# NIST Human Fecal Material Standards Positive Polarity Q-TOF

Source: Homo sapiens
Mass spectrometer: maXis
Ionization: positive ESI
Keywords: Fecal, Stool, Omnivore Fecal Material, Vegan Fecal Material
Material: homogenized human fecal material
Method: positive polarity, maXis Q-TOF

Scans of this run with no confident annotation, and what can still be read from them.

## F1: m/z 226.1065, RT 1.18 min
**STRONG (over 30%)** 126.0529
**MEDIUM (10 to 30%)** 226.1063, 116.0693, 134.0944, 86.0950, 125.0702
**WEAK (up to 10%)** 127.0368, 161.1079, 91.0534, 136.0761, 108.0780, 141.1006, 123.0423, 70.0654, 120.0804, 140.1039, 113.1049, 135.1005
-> Ion C11H16NO4+, likely [M+H]+ of C11H15NO4; structure open. Confidence 0.78.
Peak formulas, by exact mass: m/z 226.1063 C11H16NO4+ (precursor); m/z 134.0944 C9H12N+; m/z 127.0368 C6H7O3+; m/z 126.0529 C6H8NO2+; m/z 123.0423 C7H7O2+; m/z 120.0804 C8H10N+; m/z 116.0693 C5H10NO2+; m/z 91.0534 C7H7+; m/z 86.0950 C5H12N+; m/z 70.0654 C4H8N+

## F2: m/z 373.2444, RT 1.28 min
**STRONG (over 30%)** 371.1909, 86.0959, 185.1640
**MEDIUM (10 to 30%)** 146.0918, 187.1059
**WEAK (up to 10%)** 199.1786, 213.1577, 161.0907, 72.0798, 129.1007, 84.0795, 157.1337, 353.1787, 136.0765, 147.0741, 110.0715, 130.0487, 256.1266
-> Best ion formula, uncertain: C17H33N4O5+. Confidence 0.69.
Peak formulas, by exact mass: m/z 256.1266 C11H18N3O4+; m/z 213.1577 C11H21N2O2+; m/z 199.1786 C11H23N2O+; m/z 187.1059 C8H15N2O3+; m/z 185.1640 C10H21N2O+; m/z 161.0907 C6H13N2O3+; m/z 147.0741 C5H11N2O3+; m/z 146.0918 C5H12N3O2+; m/z 130.0487 C5H8NO3+; m/z 129.1007 C6H13N2O+; m/z 86.0959 C5H12N+; m/z 84.0795 C5H10N+; m/z 72.0798 C4H10N+

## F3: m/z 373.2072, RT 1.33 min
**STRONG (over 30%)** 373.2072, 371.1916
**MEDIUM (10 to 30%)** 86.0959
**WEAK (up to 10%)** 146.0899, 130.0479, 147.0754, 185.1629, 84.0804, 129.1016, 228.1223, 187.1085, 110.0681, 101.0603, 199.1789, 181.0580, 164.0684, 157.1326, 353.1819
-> Ion C16H29N4O6+, likely [M+H]+ of C16H28N4O6; structure open.

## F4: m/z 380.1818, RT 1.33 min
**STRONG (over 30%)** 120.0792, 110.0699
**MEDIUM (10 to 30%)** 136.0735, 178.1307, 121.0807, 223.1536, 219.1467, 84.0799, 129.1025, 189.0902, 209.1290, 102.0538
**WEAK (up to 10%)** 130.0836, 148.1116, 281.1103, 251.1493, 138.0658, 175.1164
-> Ion C18H26N3O6+, likely [M+H]+ of C18H25N3O6; structure open. Confidence 0.75.
Possible structures for C18H25N3O6 [M+H]+ (probability): Val-Phe-Asp, CC(C)C(N)C(=O)NC(Cc1ccccc1)C(=O)NC(CC(=O)O)C(=O)O 0.14; something else 0.86
Peak formulas, by exact mass: m/z 281.1103 C13H17N2O5+; m/z 223.1536 C13H21NO2+•; m/z 219.1467 C13H19N2O+; m/z 209.1290 C16H17+; m/z 189.0902 C12H13O2+; m/z 178.1307 C10H16N3+; m/z 148.1116 C10H14N+; m/z 136.0735 C8H10NO+; m/z 120.0792 C8H10N+; m/z 110.0699 C5H8N3+; m/z 102.0538 C4H8NO2+; m/z 84.0799 C5H10N+

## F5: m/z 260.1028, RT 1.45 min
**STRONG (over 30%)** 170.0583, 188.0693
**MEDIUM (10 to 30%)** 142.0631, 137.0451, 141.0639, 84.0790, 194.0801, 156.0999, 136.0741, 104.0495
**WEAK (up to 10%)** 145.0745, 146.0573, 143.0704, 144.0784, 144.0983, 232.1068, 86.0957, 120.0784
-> Ion C13H14N3O3+, likely [M+H]+ of C13H13N3O3; structure open. This scan alone may not settle the call. Confidence 0.78.
Peak formulas, by exact mass: m/z 232.1068 C12H14N3O2+; m/z 194.0801 C10H12NO3+; m/z 188.0693 C11H10NO2+; m/z 170.0583 C11H8NO+; m/z 146.0573 C9H8NO+; m/z 145.0745 C9H9N2+; m/z 144.0784 C10H10N+; m/z 142.0631 C10H8N+; m/z 141.0639 C6H9N2O2+; m/z 137.0451 C7H7NO2+•; m/z 136.0741 C8H10NO+; m/z 120.0784 C8H10N+; m/z 104.0495 C7H6N+; m/z 84.0790 C5H10N+

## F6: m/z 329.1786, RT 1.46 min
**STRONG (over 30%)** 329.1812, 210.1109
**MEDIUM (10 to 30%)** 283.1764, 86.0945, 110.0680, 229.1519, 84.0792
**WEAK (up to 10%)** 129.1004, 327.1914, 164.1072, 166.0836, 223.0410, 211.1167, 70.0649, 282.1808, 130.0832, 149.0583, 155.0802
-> Small ions: 86.0945 C5H12N+, 84.0792 C5H10N+, 70.0649 C4H8N+. Commonly read as 86.0945 (leucine or isoleucine immonium), 84.0792 (lysine or pipecolate immonium), 70.0649 (proline immonium), though other structures fit.

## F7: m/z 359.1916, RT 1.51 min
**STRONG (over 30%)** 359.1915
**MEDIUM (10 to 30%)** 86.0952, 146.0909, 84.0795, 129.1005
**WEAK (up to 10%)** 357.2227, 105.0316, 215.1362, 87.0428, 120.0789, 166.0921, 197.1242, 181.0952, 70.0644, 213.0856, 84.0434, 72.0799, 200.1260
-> Small ions: 87.0428 C4H7O2+, 86.0952 C5H12N+, 84.0795 C5H10N+, 84.0434 C4H6NO+, 72.0799 C4H10N+, 70.0644 C4H8N+. Commonly read as 86.0952 (leucine or isoleucine immonium), 84.0795 (lysine or pipecolate immonium), 84.0434 (glutamate or glutamine fragment), though other structures fit.

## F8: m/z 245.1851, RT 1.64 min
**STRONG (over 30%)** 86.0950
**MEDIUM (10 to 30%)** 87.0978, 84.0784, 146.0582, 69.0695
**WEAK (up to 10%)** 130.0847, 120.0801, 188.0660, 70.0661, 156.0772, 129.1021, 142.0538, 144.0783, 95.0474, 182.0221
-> [M+H]+ of C12H24N2O3; a weak lead is Leucylleucine, CC(C)CC(N)C(=O)NC(CC(C)C)C(=O)O or something close to it. Likely class: Carboxylic acids and derivatives. Confidence 0.65.
Possible structures for C12H24N2O3 [M+H]+ (probability): Leucylleucine, CC(C)CC(N)C(=O)NC(CC(C)C)C(=O)O 0.10; Isoleucylisoleucine, CCC(C)C(N)C(=O)NC(C(=O)O)C(C)CC 0.06; H-Leu-Ile-OH, CCC(C)C(NC(=O)C(N)CC(C)C)C(=O)O 0.06; H-Ile-Leu-OH, CCC(C)C(N)C(=O)NC(CC(C)C)C(=O)O 0.03; something else 0.75
Peak formulas, by exact mass: m/z 130.0847 C6H12NO2+; m/z 129.1021 C6H13N2O+; m/z 120.0801 C8H10N+; m/z 95.0474 C6H7O+; m/z 86.0950 C5H12N+; m/z 69.0695 C5H9+

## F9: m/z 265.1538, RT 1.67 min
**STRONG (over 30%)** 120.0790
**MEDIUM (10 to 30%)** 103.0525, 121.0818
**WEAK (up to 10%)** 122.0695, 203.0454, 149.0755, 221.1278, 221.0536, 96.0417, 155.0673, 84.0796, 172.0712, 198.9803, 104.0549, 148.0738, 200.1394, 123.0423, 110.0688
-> Ion C14H21N2O3+, likely [M+H]+ of C14H20N2O3; structure open. Likely class: Carboxylic acids and derivatives. This scan alone may not settle the call. Confidence 0.93.
Possible structures for C14H20N2O3 [M+H]+ (probability): Phenylalanylvaline, CC(C)C(NC(=O)C(N)Cc1ccccc1)C(=O)O 0.16; Valylphenylalanine, CC(C)C(N)C(=O)NC(Cc1ccccc1)C(=O)O 0.04; something else 0.80
Peak formulas, by exact mass: m/z 221.1278 C12H17N2O2+; m/z 120.0790 C8H10N+; m/z 103.0525 C8H7+; m/z 84.0796 C5H10N+

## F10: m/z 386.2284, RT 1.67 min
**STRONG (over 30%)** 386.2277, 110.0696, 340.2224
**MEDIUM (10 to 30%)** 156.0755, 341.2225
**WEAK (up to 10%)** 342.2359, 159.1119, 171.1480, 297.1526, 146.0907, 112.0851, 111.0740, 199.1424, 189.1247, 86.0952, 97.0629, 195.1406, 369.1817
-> Best ion formula, uncertain: C18H32N3O6+. Likely class: Carboxylic acids and derivatives. Confidence 0.62.
Peak formulas, by exact mass: m/z 386.2277 C18H32N3O6+ (precursor); m/z 342.2359 C17H32N3O4+; m/z 297.1526 C15H23NO5+•; m/z 199.1424 C10H19N2O2+; m/z 189.1247 C13H17O+; m/z 171.1480 C9H19N2O+; m/z 159.1119 C7H15N2O2+; m/z 156.0755 C6H10N3O2+; m/z 146.0907 C5H12N3O2+; m/z 112.0851 C5H10N3+; m/z 110.0696 C5H8N3+; m/z 97.0629 C6H9O+; m/z 86.0952 C5H12N+

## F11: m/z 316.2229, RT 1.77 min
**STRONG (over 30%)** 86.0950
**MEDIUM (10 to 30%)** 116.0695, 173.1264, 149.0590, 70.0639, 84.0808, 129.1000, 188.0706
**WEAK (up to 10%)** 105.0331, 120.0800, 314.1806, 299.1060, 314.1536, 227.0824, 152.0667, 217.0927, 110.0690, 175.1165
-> Ion C15H30N3O4+, likely [M+H]+ of C15H29N3O4; structure open. This scan alone may not settle the call. Confidence 0.73.
Peak formulas, by exact mass: m/z 173.1264 C8H17N2O2+; m/z 149.0590 C9H9O2+; m/z 129.1000 C6H13N2O+; m/z 120.0800 C8H10N+; m/z 116.0695 C5H10NO2+; m/z 110.0690 C5H8N3+; m/z 105.0331 C7H5O+; m/z 86.0950 C5H12N+; m/z 84.0808 C5H10N+; m/z 70.0639 C4H8N+

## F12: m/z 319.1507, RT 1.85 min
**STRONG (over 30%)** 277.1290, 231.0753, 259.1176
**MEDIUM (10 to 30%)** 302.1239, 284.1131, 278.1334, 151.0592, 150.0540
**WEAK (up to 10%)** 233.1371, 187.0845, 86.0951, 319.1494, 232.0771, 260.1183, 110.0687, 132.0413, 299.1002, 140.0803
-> Best ion formula, uncertain: C14H19N6O3+. Confidence 0.77.
Peak formulas, by exact mass: m/z 319.1494 C14H19N6O3+ (precursor); m/z 302.1239 C14H16N5O3+; m/z 284.1131 C14H14N5O2+; m/z 259.1176 C13H15N4O2+; m/z 233.1371 C12H17N4O+; m/z 231.0753 C12H11N2O3+; m/z 187.0845 C11H11N2O+; m/z 151.0592 C6H7N4O+; m/z 150.0540 C8H8NO2+; m/z 140.0803 C6H10N3O+; m/z 86.0951 C5H12N+

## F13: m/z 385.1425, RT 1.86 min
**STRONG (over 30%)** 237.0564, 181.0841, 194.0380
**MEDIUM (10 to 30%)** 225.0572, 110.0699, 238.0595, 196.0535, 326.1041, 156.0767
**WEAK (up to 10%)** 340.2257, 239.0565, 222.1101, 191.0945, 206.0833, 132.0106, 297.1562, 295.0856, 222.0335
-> Best ion formula, uncertain: C17H25N2O6S+. Confidence 0.72.
Peak formulas, by exact mass: m/z 326.1041 C15H20NO5S+; m/z 295.0856 C17H15N2OS+; m/z 239.0565 C8H15O6S+; m/z 237.0564 C12H13O3S+; m/z 225.0572 C11H13O3S+; m/z 222.1101 C12H16NO3+; m/z 222.0335 C14H8NS+; m/z 206.0833 C8H16NO3S+; m/z 196.0535 C10H12O2S+•; m/z 194.0380 C10H10O2S+•; m/z 181.0841 C10H13O3+; m/z 132.0106 C4H6NO2S+

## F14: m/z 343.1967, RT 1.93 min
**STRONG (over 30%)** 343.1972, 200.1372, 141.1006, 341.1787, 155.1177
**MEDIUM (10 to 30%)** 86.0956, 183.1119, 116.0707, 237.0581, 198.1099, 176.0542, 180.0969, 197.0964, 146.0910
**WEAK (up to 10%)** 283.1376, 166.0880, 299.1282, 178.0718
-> Small ions: 86.0956 C5H12N+. Commonly read as 86.0956 (leucine or isoleucine immonium), though other structures fit.

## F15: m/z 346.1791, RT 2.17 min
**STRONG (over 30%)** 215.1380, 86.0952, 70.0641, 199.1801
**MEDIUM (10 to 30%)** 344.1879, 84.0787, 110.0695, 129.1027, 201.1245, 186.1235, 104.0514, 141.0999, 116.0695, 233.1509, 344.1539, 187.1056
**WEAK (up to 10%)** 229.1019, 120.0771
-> Small ions: 116.0695 C5H10NO2+, 86.0952 C5H12N+, 84.0787 C5H10N+, 70.0641 C4H8N+. Commonly read as 86.0952 (leucine or isoleucine immonium), 84.0787 (lysine or pipecolate immonium), 70.0641 (proline immonium), though other structures fit.

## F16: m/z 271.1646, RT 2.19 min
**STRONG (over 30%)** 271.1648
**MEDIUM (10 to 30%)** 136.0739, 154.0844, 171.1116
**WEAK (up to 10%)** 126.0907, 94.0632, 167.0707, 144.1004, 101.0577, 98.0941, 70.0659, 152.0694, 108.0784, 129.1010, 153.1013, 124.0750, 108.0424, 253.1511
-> Ion C13H23N2O4+, likely [M+H]+ of C13H22N2O4; structure open. Confidence 0.74.
Possible structures for C13H22N2O4 [M+H]+ (probability): O=C(O)CCCCN=CCC=NCCCCC(=O)O (in silico) 0.10; something else 0.90
Peak formulas, by exact mass: m/z 271.1648 C13H23N2O4+ (precursor); m/z 253.1511 C13H21N2O3+; m/z 171.1116 C8H15N2O2+; m/z 167.0707 C12H9N+•; m/z 154.0844 C8H12NO2+; m/z 153.1013 C8H13N2O+; m/z 152.0694 C8H10NO2+; m/z 144.1004 C7H14NO2+; m/z 136.0739 C8H10NO+; m/z 129.1010 C6H13N2O+; m/z 126.0907 C7H12NO+; m/z 124.0750 C7H10NO+; m/z 108.0784 C7H10N+; m/z 108.0424 C6H6NO+; m/z 101.0577 C5H9O2+; m/z 98.0941 C6H12N+; m/z 94.0632 C6H8N+

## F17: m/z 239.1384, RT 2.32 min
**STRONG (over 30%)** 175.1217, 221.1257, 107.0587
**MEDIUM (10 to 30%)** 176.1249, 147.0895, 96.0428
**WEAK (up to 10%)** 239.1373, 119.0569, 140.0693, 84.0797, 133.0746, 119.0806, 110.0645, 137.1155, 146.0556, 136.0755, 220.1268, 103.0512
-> Ion C12H19N2O3+, likely [M+H]+ of C12H18N2O3; structure open. Likely class: Carboxylic acids and derivatives. This scan alone may not settle the call. Confidence 0.84.
Peak formulas, by exact mass: m/z 239.1373 C12H19N2O3+ (precursor); m/z 221.1257 C12H17N2O2+; m/z 175.1217 C11H15N2+; m/z 147.0895 C9H11N2+; m/z 140.0693 C7H10NO2+; m/z 136.0755 C8H10NO+; m/z 133.0746 C8H9N2+; m/z 119.0806 C4H11N2O2+; m/z 107.0587 C6H7N2+; m/z 96.0428 C5H6NO+; m/z 84.0797 C5H10N+

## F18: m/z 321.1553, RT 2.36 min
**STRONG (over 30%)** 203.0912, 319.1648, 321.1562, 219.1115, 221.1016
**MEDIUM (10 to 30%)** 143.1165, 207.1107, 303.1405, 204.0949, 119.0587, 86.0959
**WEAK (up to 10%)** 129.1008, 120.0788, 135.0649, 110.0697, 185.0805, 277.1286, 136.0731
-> Small ions: 119.0587 C7H7N2+, 86.0959 C5H12N+.

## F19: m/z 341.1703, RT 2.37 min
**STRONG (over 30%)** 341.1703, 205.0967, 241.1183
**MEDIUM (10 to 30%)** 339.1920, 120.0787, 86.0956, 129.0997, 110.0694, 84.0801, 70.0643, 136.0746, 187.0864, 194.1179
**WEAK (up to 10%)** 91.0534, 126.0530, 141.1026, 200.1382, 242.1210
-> Small ions: 91.0534 C7H7+, 86.0956 C5H12N+, 84.0801 C5H10N+, 70.0643 C4H8N+. Commonly read as 91.0534 (benzyl or tropylium), 86.0956 (leucine or isoleucine immonium), 84.0801 (lysine or pipecolate immonium), though other structures fit.

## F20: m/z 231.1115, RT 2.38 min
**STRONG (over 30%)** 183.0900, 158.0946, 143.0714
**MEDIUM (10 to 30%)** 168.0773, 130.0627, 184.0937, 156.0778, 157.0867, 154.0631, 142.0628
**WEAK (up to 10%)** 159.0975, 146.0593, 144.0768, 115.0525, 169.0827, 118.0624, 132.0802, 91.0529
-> Likely Tetrahydroharman-3-carboxylic acid, CC1NC(C(=O)O)Cc2c1[nH]c1ccccc21 (C13H14N2O2, [M+H]+). Confidence 0.75.
Possible structures for C13H14N2O2 [M+H]+ (probability): Tetrahydroharman-3-carboxylic acid, CC1NC(C(=O)O)Cc2c1[nH]c1ccccc21 0.75; CC1NCC(C(=O)O)c2c1[nH]c1ccccc21 0.07; something else 0.18
Peak formulas, by exact mass: m/z 183.0900 C12H11N2+; m/z 158.0946 C11H12N+; m/z 157.0867 C11H11N+•; m/z 154.0631 C11H8N+; m/z 146.0593 C9H8NO+; m/z 143.0714 C10H9N+•; m/z 142.0628 C10H8N+; m/z 132.0802 C9H10N+; m/z 130.0627 C9H8N+ indolylmethyl (quinolinium); m/z 115.0525 C9H7+; m/z 91.0529 C7H7+

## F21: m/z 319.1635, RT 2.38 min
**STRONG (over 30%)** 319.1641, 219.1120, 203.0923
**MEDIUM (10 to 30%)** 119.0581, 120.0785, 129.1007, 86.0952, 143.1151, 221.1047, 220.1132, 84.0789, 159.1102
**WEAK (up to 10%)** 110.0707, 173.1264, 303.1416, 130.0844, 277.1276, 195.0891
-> Ranked ion formulas (unconfirmed): C17H23N2O4+, score 0.52. Under C17H23N2O4+: fragment formulas: 221.1047 C15H13N2+, 219.1120 C12H15N2O2+, 173.1264 C8H17N2O2+, 159.1102 C7H15N2O2+, 130.0844 C6H12NO2+, 129.1007 C6H13N2O+, 120.0785 C8H10N+, 119.0581 C7H7N2+, 86.0952 C5H12N+, 84.0789 C5H10N+.

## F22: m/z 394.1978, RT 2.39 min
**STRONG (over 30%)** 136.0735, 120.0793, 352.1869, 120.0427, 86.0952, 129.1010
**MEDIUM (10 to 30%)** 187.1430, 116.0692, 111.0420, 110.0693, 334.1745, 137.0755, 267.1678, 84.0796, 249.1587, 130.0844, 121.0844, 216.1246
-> Neutral losses: C2H2O to 352.1869, C2H4O2 to 334.1745. Small ions: 120.0793 C8H10N+, 116.0692 C5H10NO2+, 86.0952 C5H12N+, 84.0796 C5H10N+. Commonly read as 120.0793 (phenylalanine immonium), 86.0952 (leucine or isoleucine immonium), though other structures fit.

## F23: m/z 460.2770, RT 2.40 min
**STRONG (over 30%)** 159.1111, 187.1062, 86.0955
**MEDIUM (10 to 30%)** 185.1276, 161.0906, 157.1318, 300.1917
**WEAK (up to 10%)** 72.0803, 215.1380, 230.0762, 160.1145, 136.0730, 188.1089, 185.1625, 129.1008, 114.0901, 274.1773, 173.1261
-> Ion C20H38N5O7+, likely [M+H]+ of C20H37N5O7; structure open. Likely class: Carboxylic acids and derivatives. Confidence 0.87.
Possible structures for C20H37N5O7 [M+H]+ (probability): CC(C)CC(NC(=O)C(NC(=O)C(N)CO)C(C)C)C(=O)NC(C)C(=O)NC(C)C(=O)O (in silico) 0.08; CC(C)CC(NC(=O)C(C)NC(=O)C(NC(=O)C(N)CO)C(C)C)C(=O)NC(C)C(=O)O (in silico) 0.04; something else 0.88
Peak formulas, by exact mass: m/z 274.1773 C17H24NO2+; m/z 215.1380 C10H19N2O3+; m/z 187.1062 C8H15N2O3+; m/z 185.1625 C10H21N2O+; m/z 185.1276 C9H17N2O2+; m/z 173.1261 C8H17N2O2+; m/z 161.0906 C6H13N2O3+; m/z 159.1111 C7H15N2O2+; m/z 157.1318 C8H17N2O+; m/z 129.1008 C6H13N2O+; m/z 114.0901 C6H12NO+; m/z 86.0955 C5H12N+; m/z 72.0803 C4H10N+

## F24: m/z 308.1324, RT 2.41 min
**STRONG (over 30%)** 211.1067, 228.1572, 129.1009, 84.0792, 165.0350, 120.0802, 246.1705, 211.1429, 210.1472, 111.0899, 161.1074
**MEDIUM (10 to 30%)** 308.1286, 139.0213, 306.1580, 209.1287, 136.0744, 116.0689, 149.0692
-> Small ions: 120.0802 C8H10N+, 116.0689 C5H10NO2+, 84.0792 C5H10N+. Commonly read as 120.0802 (phenylalanine immonium), 84.0792 (lysine or pipecolate immonium), though other structures fit.

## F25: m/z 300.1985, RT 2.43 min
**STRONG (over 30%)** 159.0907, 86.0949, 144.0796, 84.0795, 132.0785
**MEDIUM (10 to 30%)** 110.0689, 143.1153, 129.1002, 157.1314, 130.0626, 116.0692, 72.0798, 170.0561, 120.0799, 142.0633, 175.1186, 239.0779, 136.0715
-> Small ions: 116.0692 C5H10NO2+, 86.0949 C5H12N+, 84.0795 C5H10N+, 72.0798 C4H10N+. Commonly read as 86.0949 (leucine or isoleucine immonium), 84.0795 (lysine or pipecolate immonium), though other structures fit.
